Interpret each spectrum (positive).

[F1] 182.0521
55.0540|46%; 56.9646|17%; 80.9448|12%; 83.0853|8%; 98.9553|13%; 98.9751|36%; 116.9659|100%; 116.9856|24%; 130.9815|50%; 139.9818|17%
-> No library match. Formula: undetermined. It comes off at 115 s.

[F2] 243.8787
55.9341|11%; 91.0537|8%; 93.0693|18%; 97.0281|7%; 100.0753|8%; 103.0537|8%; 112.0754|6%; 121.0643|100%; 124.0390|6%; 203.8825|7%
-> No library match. Formula: undetermined. It comes off at 115 s.

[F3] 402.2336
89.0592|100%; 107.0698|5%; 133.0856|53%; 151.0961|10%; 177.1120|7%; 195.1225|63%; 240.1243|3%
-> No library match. Formula candidates: C16H36NO10+ (score 0.71, explains 83%). The first would be C16H32O10 as [M+NH4]+. Under C16H36NO10+: fragments: 195.1225 C8H19O5+, 177.1120 C8H17O4+, 151.0961 C6H15O4+, 133.0856 C6H13O3+, 107.0698 C4H11O3+, 89.0592 C4H9O2+. It comes off at 124 s.

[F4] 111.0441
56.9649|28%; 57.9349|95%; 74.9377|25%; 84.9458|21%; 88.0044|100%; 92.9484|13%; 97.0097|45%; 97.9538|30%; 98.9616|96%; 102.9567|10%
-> Best ion formula, uncertain: C6H7O2+. This spectrum alone may not be enough to confirm it. Some main peaks are unassigned, so the spectrum may be mixed. It comes off at 130 s.

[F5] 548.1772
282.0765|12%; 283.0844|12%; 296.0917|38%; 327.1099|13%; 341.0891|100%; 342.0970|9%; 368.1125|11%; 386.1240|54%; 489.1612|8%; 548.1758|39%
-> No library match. Formula: undetermined. Losses from the precursor: C6H10O5 to 386.1240, C6H12O6 to 368.1125. It comes off at 134 s.

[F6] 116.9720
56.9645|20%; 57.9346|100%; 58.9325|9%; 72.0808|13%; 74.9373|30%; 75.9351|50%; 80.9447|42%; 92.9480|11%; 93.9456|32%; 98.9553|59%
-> Reads as inorganic or metal-containing ion. Confidence 0.80. It comes off at 137 s.

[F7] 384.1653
84.0806|10% (C5H10N+); 85.0282|14% (C4H5O2+); 150.1277|10% (C10H16N+); 176.1072|14% (C11H14NO+); 178.1228|33% (C11H16NO+); 192.1019|100% (C11H14NO2+); 194.1175|31% (C11H16NO2+); 204.1020|23% (C12H14NO2+); 206.1176|14% (C12H16NO2+); 222.1127|27% (C12H16NO3+)
-> Best ion formula, uncertain: C18H26NO8+. Confidence 0.83. It comes off at 141 s.

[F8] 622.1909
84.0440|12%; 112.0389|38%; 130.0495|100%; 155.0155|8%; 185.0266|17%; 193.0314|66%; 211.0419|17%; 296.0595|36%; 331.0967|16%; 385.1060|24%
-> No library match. Formula: undetermined. Fragments with one fitting formula: 130.0495 C5H8NO3+, 112.0389 C5H6NO2+, 84.0440 C4H6NO+. It comes off at 141 s.

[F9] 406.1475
72.0804|15% (C4H10N+); 127.0382|6% (C6H7O3+); 137.0596|7% (C8H9O2+); 198.1120|17% (C10H16NO3+); 214.0835|10% (C11H13NNaO2+); 226.0838|84% (C12H13NNaO2+); 226.1078|21%; 244.0938|14% (C12H15NNaO3+); 244.1190|7%; 406.1471|100% (precursor)
-> Best ion formula, uncertain: C18H25NNaO8+. Another ion of the same compound would help confirm this. Confidence 0.81. It comes off at 141 s.

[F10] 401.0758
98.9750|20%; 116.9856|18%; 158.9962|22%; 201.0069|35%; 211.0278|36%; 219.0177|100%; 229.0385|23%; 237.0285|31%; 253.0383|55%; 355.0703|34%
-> Reads as metal adduct ion. Confidence 0.64. It comes off at 142 s.

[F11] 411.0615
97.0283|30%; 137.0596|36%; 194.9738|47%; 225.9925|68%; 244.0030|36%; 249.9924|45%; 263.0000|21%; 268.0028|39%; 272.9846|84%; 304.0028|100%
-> Reads as iron adduct ion (FeC16H21NO8+). Confidence 0.67. It comes off at 142 s.

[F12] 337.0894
69.0331|22% (C4H5O+); 85.0280|60% (C4H5O2+); 91.0539|17% (C7H7+); 97.0279|18% (C5H5O2+); 137.0593|70% (C8H9O2+); 138.0626|49%; 157.0255|100% (C8H6NaO2+); 161.0591|17% (C10H9O2+); 203.0522|21% (C6H12NaO6+); 337.0889|27% (precursor)
-> Ion C14H18NaO8+, likely [M+Na]+ of C14H18O8; structure open. Another ion of the same compound would help confirm this. Confidence 0.78. It comes off at 142 s.

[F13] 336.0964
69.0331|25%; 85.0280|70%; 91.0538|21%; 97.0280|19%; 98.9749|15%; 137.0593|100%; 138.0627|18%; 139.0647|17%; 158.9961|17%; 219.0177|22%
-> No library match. Formula: undetermined. Fragments with one fitting formula: 97.0280 C5H5O2+, 91.0538 C7H7+, 85.0280 C4H5O2+, 69.0331 C4H5O+. Commonly read as 91.0538 (benzyl or tropylium), though other structures fit. It comes off at 143 s.

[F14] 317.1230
85.0281|35% (C4H5O2+); 91.0539|26% (C7H7+); 97.0281|24% (C5H5O2+); 137.0595|100% (C8H9O2+); 149.0594|27% (C9H9O2+); 151.0751|57% (C9H11O2+); 161.0594|40% (C10H9O2+); 175.0752|26% (C11H11O2+); 179.0701|32% (C10H11O3+); 203.0700|36% (C12H11O3+)
-> [M+H]+ of C14H20O8; a weak lead is Hydroxytyrosol 1-O-glucoside, OCC1OC(OCCc2ccc(O)c(O)c2)C(O)C(O)C1O or something close to it. Confidence 0.56. It comes off at 143 s.
Candidates for C14H20O8 [M+H]+, with the chance of each: Hydroxytyrosol 1-O-glucoside, OCC1OC(OCCc2ccc(O)c(O)c2)C(O)C(O)C1O 11%; other 89%

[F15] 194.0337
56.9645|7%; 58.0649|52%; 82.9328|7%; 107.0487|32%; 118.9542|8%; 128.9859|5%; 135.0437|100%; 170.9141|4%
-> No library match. Formula: undetermined. Fragments with one fitting formula: 58.0649 C3H8N+. It comes off at 146 s.

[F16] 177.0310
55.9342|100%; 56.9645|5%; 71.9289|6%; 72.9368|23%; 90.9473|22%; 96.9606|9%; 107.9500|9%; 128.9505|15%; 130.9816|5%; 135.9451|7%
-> Reads as inorganic or metal-containing ion. Confidence 0.80. It comes off at 148 s.

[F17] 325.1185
91.0537|14% (C7H7+); 137.0592|88% (C8H9O2+); 162.0545|19% (C9H8NO2+); 164.0701|17% (C9H10NO2+); 189.0655|41% (C10H9N2O2+); 261.1022|29% (C17H13N2O+); 289.0980|22%; 296.0919|21% (C17H14NO4+); 307.1078|100% (C18H15N2O3+); 325.1181|56% (precursor)
-> Tentatively Oc1cc2c(cc1O)C(C1=NCCc3cc(O)c(O)cc31)=NCC2 (C18H16N2O4, [M+H]+). Confidence 0.62. It comes off at 148 s.
Candidates for C18H16N2O4 [M+H]+, with the chance of each: Oc1cc2c(cc1O)C(C1=NCCc3cc(O)c(O)cc31)=NCC2 62%; other 38%

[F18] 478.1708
85.0284|3% (C4H5O2+); 150.0549|5% (C8H8NO2+); 151.0752|20% (C9H11O2+); 164.0704|43% (C9H10NO2+); 180.0654|9% (C9H10NO3+); 270.1128|2% (C16H16NO3+); 298.1075|7% (C17H16NO4+); 300.1235|18%; 316.1178|49% (C17H18NO5+); 478.1696|100% (precursor)
-> Best ion formula, uncertain: C23H28NO10+. Confidence 0.66. It comes off at 153 s.

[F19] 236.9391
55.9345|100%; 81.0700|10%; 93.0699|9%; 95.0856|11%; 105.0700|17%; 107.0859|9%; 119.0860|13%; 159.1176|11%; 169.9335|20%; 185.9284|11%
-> Reads as inorganic or metal-containing ion. A better scan would help confirm this. Confidence 0.78. It comes off at 154 s.

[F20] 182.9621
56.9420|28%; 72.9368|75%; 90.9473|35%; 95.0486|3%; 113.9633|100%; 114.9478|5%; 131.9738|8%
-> Reads as inorganic or metal-containing ion. Confidence 0.80. It comes off at 154 s.

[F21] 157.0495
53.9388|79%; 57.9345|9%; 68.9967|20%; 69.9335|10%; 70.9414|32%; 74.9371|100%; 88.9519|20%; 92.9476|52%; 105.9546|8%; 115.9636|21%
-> Reads as inorganic or metal-containing ion. Confidence 0.80. It comes off at 157 s.

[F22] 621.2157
103.0858|5%; 324.8814|7%; 411.1413|100% (C21H24NaO7+); 459.1621|71% (C22H28NaO9+); 589.0953|6%; 621.2134|37% (precursor)
-> Best ion formula, uncertain: C28H38NaO14+. Confidence 0.88. It comes off at 165 s.

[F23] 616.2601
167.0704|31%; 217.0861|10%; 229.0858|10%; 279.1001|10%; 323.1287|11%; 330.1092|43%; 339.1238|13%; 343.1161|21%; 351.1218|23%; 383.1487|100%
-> Best ion formula, uncertain: C28H42NO14+. Another ion of the same compound would help confirm this. Some main peaks are unassigned, so the spectrum may be mixed. It comes off at 166 s.

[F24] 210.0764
80.0492|36% (C5H6N+); 81.0332|41% (C5H5O+); 98.0598|18% (C5H8NO+); 98.9553|38%; 108.0441|98% (C6H6NO+); 116.9659|80%; 126.0547|81% (C6H8NO2+); 136.0392|100% (C7H6NO2+); 154.0496|27% (C7H8NO3+); 164.0343|41% (C8H6NO3+)
-> Ion C10H12NO4+, likely [M+H]+ of C10H11NO4; structure open. Confidence 0.72. It comes off at 166 s.

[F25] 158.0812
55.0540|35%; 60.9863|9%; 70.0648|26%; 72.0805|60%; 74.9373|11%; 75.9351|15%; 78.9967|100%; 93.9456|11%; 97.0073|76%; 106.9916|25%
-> Best ion formula, uncertain: C7H12NO3+. This spectrum alone may not be enough to confirm it. Some main peaks are unassigned, so the spectrum may be mixed. It comes off at 175 s.

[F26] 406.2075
69.0332|6% (C4H5O+); 85.0281|20% (C4H5O2+); 87.0073|6% (C3H3O3+); 97.0281|8% (C5H5O2+); 109.0281|21% (C6H5O2+); 127.0387|9% (C6H7O3+); 139.0752|10% (C8H11O2+); 141.0544|10% (C7H9O3+); 167.0702|100% (C9H11O3+); 199.0966|6% (C10H15O4+)
-> Ion C18H32NO9+, likely [M+NH4]+ of C18H28O9; structure open. Confidence 0.90. It comes off at 176 s.

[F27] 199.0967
55.0540|20% (C4H7+); 72.0441|18%; 74.0961|100%; 79.0539|30% (C6H7+); 91.0539|23% (C7H7+); 93.0696|40% (C7H9+); 95.0488|34% (C6H7O+); 100.0753|15%; 121.0645|26% (C8H9O+); 140.0465|25% (C7H8O3+•)
-> Ion C10H15O4+, likely [M+H]+ of C10H14O4; structure open. Confidence 0.87. It comes off at 176 s.

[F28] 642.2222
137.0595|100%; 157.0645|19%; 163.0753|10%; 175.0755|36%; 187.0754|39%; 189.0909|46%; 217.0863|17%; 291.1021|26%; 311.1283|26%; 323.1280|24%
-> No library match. Formula: undetermined. Fragments with one fitting formula: 137.0595 C8H9O2+. It comes off at 178 s.

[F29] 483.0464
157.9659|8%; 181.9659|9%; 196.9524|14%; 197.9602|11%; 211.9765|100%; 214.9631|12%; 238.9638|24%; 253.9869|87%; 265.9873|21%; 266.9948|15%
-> Reads as inorganic or metal-containing ion. Confidence 0.80. It comes off at 178 s.

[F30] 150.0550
55.9342|6%; 67.9345|15%; 72.9368|10%; 80.0491|14% (C5H6N+); 90.9473|5%; 94.0647|100% (C6H8N+); 99.0028|5%; 104.0491|7% (C7H6N+); 122.0597|64% (C7H8NO+); 150.0547|10% (precursor)
-> The ion is C8H8NO2+. A better scan would help confirm this. Confidence 0.98. It comes off at 183 s.

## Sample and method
Source: Piper nigrum
Sample: method: Orbitrap ID-X, LC-MS/MS
Project: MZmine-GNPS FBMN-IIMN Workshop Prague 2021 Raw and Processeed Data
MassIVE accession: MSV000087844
